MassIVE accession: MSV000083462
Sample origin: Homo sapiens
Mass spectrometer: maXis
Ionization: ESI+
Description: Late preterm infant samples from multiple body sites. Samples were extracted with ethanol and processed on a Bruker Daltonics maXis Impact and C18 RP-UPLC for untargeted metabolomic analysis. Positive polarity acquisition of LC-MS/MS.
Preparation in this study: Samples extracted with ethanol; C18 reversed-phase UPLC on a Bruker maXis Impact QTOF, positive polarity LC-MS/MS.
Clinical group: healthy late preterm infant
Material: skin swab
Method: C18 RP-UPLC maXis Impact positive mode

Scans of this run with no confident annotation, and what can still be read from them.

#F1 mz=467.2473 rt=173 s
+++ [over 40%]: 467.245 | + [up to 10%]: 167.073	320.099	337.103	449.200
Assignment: Tentative composition C20H36N4NaO7+. This ion alone may not settle the call.
Peaks:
m/z 337.103 C13H18N2NaO7+
m/z 467.245 precursor

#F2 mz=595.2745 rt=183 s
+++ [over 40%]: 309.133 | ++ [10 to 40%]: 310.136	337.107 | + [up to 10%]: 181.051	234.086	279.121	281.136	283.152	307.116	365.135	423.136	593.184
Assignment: Tentative composition C28H44NaO12+.
Peaks:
m/z 337.107 C11H22NaO10+

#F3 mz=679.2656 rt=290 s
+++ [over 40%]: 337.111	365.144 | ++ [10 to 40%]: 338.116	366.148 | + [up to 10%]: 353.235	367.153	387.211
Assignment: Tentative formulas, best first: C33H43O15+ 0.18.

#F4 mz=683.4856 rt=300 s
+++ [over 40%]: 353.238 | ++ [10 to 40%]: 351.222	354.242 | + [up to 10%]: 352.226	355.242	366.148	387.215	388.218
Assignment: Tentative formulas, best first: C35H72O10P+ 0.10.

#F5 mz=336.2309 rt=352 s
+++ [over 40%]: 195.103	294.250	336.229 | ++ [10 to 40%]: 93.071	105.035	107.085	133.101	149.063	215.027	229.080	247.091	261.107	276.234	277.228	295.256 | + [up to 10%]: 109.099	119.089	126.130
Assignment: Fragments with one fitting formula: 93.071 C7H9+.

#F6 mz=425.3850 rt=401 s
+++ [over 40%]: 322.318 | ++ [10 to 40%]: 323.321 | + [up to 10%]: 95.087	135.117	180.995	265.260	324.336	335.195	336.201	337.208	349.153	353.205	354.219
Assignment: Tentative formulas, best first: C24H49N4O2+ 0.21.

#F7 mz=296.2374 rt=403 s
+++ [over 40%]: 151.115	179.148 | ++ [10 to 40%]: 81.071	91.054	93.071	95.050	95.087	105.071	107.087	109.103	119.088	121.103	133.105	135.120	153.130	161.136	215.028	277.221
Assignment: Fragments with one fitting formula: 121.103 C9H13+, 107.087 C8H11+, 95.087 C7H11+, 93.071 C7H9+, 81.071 C6H9+.
